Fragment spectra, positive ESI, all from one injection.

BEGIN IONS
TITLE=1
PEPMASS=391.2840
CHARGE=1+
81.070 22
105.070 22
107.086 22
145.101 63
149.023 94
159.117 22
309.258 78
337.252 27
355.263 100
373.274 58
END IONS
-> Likely 12-Ketolithocholic acid, CC(CCC(=O)O)C1CCC2C3CCC4CC(O)CCC4(C)C3CC(=O)C12C or a close isomer (C24H38O4, [M+H]+). Likely class: Steroids and steroid derivatives. It comes off at 2.9 min.
Peak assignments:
- 81.070 = C6H9+
- 105.070 = C8H9+
- 107.086 = C8H11+
- 145.101 = C11H13+
- 149.023 = C8H5O3+
- 159.117 = C12H15+
- 309.258 = C23H33+ loss of CH6O4
- 337.252 = C24H33O+ loss of 3 H2O
- 355.263 = C24H35O2+ loss of 2 H2O
- 373.274 = C24H37O3+ loss of H2O
Ranked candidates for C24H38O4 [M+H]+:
- 0.28 12-Ketolithocholic acid, CC(CCC(=O)O)C1CCC2C3CCC4CC(O)CCC4(C)C3CC(=O)C12C
- 0.12 3beta-Hydroxy-11-oxo-5beta-cholan-24-oic Acid, CC(CCC(=O)O)C1CCC2C3CCC4CC(O)CCC4(C)C3C(=O)CC12C
- 0.06 3alpha,7beta-Dihydroxy-5beta-chol-22-en-24-oic Acid, CC(C=CC(=O)O)C1CCC2C3C(O)CC4CC(O)CCC4(C)C3CCC12C
- 0.05 7beta-Hydroxy-12-oxo-5beta-cholan-24-oic Acid, CC(CCC(=O)O)C1CCC2C3C(O)CC4CCCCC4(C)C3CC(=O)C12C
- 0.49 other

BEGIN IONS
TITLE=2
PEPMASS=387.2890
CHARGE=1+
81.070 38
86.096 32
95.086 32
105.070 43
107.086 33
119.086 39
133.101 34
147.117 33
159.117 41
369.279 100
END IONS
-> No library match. No formula scored well. Precursor loses H2O to 369.279. Small ions: 159.117 C12H15+, 147.117 C11H15+, 133.101 C10H13+, 119.086 C9H11+, 107.086 C8H11+, 105.070 C8H9+, 95.086 C7H11+, 86.096 C5H12N+, 81.070 C6H9+. Possible markers: 86.096 (leucine or isoleucine immonium). It comes off at 2.9 min.

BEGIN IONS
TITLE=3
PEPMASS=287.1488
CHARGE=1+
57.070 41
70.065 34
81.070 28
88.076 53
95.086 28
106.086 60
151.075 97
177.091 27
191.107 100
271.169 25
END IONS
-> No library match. No formula scored well. Small ions: 106.086 C4H12NO2+, 95.086 C7H11+, 88.076 C4H10NO+, 81.070 C6H9+, 70.065 C4H8N+, 57.070 C4H9+. Possible markers: 70.065 (proline immonium). It comes off at 2.9 min.

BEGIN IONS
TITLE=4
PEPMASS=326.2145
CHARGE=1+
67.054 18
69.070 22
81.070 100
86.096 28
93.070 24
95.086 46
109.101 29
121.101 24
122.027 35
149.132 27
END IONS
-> Tentatively S-farnesylcysteine, CC(C)=CCCC(C)=CCCC(C)=CCSCC(N)C(=O)O (C18H31NO2S, [M+H]+). Likely class: Prenol lipids. It comes off at 2.9 min.
Peak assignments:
- 67.054 = C5H7+
- 69.070 = C5H9+
- 81.070 = C6H9+
- 86.096 = C5H12N+
- 93.070 = C7H9+
- 95.086 = C7H11+
- 109.101 = C8H13+
- 121.101 = C9H13+
- 122.027 = C3H8NO2S+
- 149.132 = C11H17+
Ranked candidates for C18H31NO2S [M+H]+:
- 0.69 S-farnesylcysteine, CC(C)=CCCC(C)=CCCC(C)=CCSCC(N)C(=O)O
- 0.08 CC(C)=CCCC(C)=CCCC(C)=CCNC(CS)C(=O)O
- 0.23 other

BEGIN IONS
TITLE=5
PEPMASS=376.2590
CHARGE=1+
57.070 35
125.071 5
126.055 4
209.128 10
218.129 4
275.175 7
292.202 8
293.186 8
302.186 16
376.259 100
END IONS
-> Likely CC(C)(C)C(=O)Nc1cc(NC(=O)C(C)(C)C)cc(NC(=O)C(C)(C)C)c1 (C21H33N3O3, [M+H]+). Likely class: Benzene and substituted derivatives. It comes off at 2.9 min.
Peak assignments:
- 57.070 = C4H9+ from *C(C)(C)C
- 125.071 = C6H9N2O+
- 126.055 = C6H8NO2+
- 209.128 = C11H17N2O2+
- 218.129 = C12H16N3O+
- 275.175 = C16H23N2O2+ from *c1cc(NC(=O)C(C)(C)C)cc(NC(=O)C(C)(C)C)c1
- 292.202 = C16H26N3O2+ from *Nc1cc(NC(=O)C(C)(C)C)cc(NC(=O)C(C)(C)C)c1
- 293.186 = C16H25N2O3+ loss of C5H9N
- 302.186 = C17H24N3O2+ loss of C4H10O
- 376.259 = C21H34N3O3+ (precursor)
Ranked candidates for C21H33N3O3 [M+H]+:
- 0.75 CC(C)(C)C(=O)Nc1cc(NC(=O)C(C)(C)C)cc(NC(=O)C(C)(C)C)c1
- 0.25 other

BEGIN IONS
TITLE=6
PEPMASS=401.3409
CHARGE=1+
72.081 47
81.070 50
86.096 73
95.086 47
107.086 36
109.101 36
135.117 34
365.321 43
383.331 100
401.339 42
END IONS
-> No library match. No formula scored well. Precursor loses H2O to 383.331, 2 H2O to 365.321. Small ions: 135.117 C10H15+, 109.101 C8H13+, 107.086 C8H11+, 95.086 C7H11+, 86.096 C5H12N+, 81.070 C6H9+, 72.081 C4H10N+. Possible markers: 86.096 (leucine or isoleucine immonium). It comes off at 2.9 min.

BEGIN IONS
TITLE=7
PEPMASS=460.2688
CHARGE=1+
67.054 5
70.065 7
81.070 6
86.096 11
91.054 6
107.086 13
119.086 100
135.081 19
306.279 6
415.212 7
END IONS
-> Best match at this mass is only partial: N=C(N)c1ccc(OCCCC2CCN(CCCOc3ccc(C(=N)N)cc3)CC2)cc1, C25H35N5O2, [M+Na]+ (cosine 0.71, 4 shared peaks). Ranked ion formulas (unconfirmed): C26H38NO6+ (96% of fragment height). Assuming C26H38NO6+: fragments: 415.212 C24H31O6+, 135.081 C9H11O+, 119.086 C9H11+, 107.086 C8H11+, 91.054 C7H7+, 86.096 C5H12N+, 81.070 C6H9+, 70.065 C4H8N+, 67.054 C5H7+. It comes off at 2.9 min.

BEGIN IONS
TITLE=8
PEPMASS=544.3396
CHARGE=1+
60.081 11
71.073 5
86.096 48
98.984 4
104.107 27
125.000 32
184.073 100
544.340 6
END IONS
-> Tentative composition C26H52NNaO7P+. This ion alone may not settle the call. It comes off at 2.9 min.
Peak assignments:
- 60.081 = C3H10N+
- 86.096 = C5H12N+
- 104.107 = C5H14NO+
- 544.340 = C26H52NNaO7P+ (precursor)

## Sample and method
Organism or sample type: Mus musculus
Mass spectrometer: Q Exactive
Study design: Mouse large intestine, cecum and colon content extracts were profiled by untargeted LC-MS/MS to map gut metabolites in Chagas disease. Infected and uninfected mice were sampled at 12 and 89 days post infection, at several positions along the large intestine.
Time: 12 days post infection
Treatment: uninfected control
Health: healthy
Method: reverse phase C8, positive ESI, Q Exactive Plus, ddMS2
Material: cecum tissue
Project: Mice GIMap Large-Intestine Positive
